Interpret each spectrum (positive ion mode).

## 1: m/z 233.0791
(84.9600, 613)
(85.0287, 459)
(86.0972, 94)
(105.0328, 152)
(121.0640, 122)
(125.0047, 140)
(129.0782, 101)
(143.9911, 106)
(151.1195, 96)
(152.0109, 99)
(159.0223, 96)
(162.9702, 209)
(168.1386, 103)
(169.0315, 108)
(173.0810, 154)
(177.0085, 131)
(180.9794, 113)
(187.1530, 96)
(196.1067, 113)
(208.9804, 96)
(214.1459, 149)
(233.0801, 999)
By mass alone: 86.0972 C5H12N+, 85.0287 C4H5O2+. Observed at 95 s.

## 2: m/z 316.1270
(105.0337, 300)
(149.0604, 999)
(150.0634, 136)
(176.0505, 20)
[M+H]+ of C18H18O5; a weak lead is Diethylene glycol dibenzoate, O=C(OCCOCCOC(=O)c1ccccc1)c1ccccc1 or something close to it. What was isolated is the M+1 isotope of that ion. Confidence 0.55. Observed at 95 s.

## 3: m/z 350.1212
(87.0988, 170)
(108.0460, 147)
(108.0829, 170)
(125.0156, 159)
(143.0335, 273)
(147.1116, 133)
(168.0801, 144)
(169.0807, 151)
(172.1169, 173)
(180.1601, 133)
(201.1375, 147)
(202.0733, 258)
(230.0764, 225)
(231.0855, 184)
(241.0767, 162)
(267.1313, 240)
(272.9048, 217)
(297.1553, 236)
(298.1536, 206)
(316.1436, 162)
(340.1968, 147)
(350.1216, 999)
Ion formula probably C15H21NNaO7+. This ion alone may not settle the call. Observed at 96 s.

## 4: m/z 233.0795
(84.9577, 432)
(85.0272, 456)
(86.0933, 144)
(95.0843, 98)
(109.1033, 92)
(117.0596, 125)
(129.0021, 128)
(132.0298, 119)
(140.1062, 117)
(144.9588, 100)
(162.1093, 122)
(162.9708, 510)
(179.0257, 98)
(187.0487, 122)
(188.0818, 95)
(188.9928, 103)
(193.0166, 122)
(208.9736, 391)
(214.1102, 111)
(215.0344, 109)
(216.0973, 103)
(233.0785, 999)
Ion formula probably C11H14NaO4+. This ion alone may not settle the call. Some main peaks are unassigned, so the spectrum may be mixed. Observed at 97 s.

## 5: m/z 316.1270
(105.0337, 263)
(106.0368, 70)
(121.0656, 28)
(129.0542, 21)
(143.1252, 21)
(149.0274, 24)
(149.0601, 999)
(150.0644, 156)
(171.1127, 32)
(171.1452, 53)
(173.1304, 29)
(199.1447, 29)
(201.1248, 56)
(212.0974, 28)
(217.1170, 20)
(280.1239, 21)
Ion formula probably C18H19O5+. What was isolated is the M+1 isotope of that ion. Confidence 0.51. Observed at 97 s.

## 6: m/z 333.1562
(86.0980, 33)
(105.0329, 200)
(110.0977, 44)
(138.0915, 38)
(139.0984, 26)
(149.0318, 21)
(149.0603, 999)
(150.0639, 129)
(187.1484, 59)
Ranked ion formulas (unconfirmed): C16H21N4O4+ (66% of fragment height). Observed at 98 s.

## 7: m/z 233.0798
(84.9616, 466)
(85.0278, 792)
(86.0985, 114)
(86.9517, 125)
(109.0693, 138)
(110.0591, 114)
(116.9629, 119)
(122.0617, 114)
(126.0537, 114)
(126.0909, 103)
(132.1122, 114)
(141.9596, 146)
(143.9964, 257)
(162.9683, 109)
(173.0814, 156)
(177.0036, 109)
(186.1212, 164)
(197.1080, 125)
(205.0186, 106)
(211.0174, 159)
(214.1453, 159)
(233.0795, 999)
Ion formula probably C11H14NaO4+. This ion alone may not settle the call. Some main peaks are unassigned, so the spectrum may be mixed. Observed at 99 s.

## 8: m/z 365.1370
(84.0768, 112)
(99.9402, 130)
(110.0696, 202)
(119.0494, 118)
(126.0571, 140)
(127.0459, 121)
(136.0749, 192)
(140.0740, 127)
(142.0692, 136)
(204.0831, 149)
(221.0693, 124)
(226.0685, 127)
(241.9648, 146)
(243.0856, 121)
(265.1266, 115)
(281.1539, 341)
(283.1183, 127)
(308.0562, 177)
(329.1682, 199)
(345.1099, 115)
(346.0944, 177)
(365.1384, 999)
The ion is C20H22NaO5+. This ion alone may not settle the call. Some main peaks are unassigned, so the spectrum may be mixed. Observed at 99 s.

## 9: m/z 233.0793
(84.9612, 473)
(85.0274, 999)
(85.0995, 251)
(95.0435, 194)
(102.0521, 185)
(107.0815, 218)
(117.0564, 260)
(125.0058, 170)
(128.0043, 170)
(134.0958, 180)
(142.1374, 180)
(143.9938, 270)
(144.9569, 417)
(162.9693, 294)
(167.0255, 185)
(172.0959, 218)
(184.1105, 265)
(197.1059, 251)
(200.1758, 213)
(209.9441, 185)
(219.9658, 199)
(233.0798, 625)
The ion is C11H14NaO4+. This ion alone may not settle the call. Some main peaks are unassigned, so the spectrum may be mixed. Observed at 100 s.

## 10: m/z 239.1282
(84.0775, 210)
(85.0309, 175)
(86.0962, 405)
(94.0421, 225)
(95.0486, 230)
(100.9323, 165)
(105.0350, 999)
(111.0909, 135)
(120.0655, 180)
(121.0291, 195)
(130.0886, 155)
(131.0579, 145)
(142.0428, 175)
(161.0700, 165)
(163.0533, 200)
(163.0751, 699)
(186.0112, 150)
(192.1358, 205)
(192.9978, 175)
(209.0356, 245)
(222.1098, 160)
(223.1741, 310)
By mass alone: 86.0962 C5H12N+. Observed at 100 s.

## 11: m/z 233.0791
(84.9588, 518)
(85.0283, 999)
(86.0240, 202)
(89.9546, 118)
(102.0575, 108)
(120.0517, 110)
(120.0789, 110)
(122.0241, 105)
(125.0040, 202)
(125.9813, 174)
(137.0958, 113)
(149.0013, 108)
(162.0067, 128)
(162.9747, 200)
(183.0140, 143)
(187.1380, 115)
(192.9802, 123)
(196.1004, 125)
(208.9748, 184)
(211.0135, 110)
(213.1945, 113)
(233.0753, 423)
By mass alone: 86.0240 C3H4NO2+, 85.0283 C4H5O2+. Observed at 101 s.

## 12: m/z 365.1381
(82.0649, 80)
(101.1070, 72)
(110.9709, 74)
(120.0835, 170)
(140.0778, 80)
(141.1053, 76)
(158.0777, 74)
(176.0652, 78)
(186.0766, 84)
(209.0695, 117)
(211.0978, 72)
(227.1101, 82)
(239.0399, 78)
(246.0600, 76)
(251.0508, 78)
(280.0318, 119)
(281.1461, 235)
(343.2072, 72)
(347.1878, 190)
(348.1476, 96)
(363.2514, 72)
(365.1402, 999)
By mass alone: 101.1070 C5H13N2+, 82.0649 C5H8N+. Observed at 102 s.

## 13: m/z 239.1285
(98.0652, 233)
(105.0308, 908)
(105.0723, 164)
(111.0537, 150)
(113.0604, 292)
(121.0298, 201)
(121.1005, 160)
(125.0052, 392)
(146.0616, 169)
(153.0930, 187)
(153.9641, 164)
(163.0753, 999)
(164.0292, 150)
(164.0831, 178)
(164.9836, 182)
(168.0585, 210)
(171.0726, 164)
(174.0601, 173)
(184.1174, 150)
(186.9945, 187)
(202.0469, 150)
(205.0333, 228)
Ion formula probably C13H19O4+. Some main peaks are unassigned, so the spectrum may be mixed. Observed at 102 s.

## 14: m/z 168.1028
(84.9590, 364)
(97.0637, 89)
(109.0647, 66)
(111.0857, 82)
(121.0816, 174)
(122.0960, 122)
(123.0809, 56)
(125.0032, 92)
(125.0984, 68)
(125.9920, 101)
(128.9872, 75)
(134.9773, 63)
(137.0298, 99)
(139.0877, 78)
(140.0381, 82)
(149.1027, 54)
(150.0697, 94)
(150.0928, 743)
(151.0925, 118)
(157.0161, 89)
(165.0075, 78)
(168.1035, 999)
Losses from the precursor: H2O to 150.0928, CH2O2 to 122.0960. The ion is C9H14NO2+. Observed at 103 s.

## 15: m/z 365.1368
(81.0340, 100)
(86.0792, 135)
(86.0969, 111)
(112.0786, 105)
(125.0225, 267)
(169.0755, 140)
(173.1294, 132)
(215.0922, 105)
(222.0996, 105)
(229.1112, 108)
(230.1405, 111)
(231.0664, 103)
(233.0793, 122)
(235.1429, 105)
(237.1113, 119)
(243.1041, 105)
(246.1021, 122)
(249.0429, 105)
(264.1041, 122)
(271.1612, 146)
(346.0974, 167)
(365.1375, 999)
By mass alone: 86.0969 C5H12N+, 81.0340 C5H5O+. Observed at 104 s.

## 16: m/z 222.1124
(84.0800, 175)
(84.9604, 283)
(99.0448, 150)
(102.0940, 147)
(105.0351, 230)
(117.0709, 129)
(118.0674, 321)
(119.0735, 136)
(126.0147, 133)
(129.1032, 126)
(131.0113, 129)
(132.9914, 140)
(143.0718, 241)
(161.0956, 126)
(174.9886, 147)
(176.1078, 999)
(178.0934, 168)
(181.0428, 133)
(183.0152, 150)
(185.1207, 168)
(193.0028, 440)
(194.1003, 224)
Losses from the precursor: CH2O2 to 176.1078. Ion formula probably C12H16NO3+. Some main peaks are unassigned, so the spectrum may be mixed. Observed at 106 s.

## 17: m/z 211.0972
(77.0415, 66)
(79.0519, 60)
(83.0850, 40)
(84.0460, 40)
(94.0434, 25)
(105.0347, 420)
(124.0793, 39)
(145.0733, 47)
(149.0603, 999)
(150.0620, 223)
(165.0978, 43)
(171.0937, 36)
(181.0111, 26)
[M+H]+ of C11H14O4, probably 2-(2-Hydroxyethoxy)ethyl benzoate, O=C(OCCOCCO)c1ccccc1. Likely class: Benzene and substituted derivatives. This scan alone may not settle the call. Confidence 0.77. Observed at 107 s.
Ranked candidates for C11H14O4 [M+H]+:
2-(2-Hydroxyethoxy)ethyl benzoate, O=C(OCCOCCO)c1ccccc1 (77%)
other (23%)

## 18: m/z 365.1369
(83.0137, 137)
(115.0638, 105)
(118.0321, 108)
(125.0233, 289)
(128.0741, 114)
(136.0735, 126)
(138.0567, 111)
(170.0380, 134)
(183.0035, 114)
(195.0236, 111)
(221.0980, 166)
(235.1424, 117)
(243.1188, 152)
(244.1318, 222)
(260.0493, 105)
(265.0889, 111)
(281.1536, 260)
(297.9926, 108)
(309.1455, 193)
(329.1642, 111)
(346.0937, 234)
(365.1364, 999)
Ion formula probably C20H22NaO5+. Observed at 107 s.

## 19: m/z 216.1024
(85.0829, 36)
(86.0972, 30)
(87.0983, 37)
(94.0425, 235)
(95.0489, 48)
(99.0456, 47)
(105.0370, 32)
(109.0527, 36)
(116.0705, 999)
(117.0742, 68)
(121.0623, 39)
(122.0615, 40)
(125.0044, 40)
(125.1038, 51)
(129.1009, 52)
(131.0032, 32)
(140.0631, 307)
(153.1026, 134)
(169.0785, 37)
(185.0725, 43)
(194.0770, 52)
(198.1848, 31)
Ion formula probably C13H14NO2+. Confidence 0.80. Observed at 108 s.

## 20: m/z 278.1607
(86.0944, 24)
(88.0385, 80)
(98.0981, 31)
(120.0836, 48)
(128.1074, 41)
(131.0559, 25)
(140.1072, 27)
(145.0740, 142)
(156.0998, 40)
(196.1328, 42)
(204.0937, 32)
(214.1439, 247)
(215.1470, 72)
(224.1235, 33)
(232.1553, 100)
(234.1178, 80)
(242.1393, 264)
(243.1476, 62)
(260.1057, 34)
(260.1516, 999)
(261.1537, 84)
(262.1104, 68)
Losses from the precursor: 2 H2O to 242.1393, CH2O2 to 232.1553, CH2O2 + H2O to 214.1439. Ion formula probably C12H24NO6+. This scan alone may not settle the call. Observed at 108 s.

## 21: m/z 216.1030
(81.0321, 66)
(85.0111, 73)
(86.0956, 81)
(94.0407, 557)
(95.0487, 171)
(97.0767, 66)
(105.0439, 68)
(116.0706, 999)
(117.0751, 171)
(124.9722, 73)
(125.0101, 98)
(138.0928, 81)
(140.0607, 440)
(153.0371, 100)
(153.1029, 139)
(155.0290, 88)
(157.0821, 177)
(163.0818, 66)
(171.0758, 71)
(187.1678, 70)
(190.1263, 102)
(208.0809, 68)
Ion formula probably C13H14NO2+. This scan alone may not settle the call. Confidence 0.79. Observed at 109 s.

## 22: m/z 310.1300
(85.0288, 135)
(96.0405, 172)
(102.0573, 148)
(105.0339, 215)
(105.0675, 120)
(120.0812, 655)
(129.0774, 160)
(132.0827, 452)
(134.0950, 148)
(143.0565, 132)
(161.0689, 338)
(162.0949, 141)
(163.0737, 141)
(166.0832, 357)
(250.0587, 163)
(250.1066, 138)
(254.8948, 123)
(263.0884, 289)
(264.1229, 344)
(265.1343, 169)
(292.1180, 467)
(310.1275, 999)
Ion formula probably C15H20NO6+. Observed at 109 s.

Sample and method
Species: Homo sapiens
Acquired on: maXis
Sample metadata: extract: ethanol extraction; material: stool; recent antibiotic use: Never; clinical group: rotavirus vaccine responder
Title: CMI - UVA Fecal Metabolomics 10.11.2018
Repository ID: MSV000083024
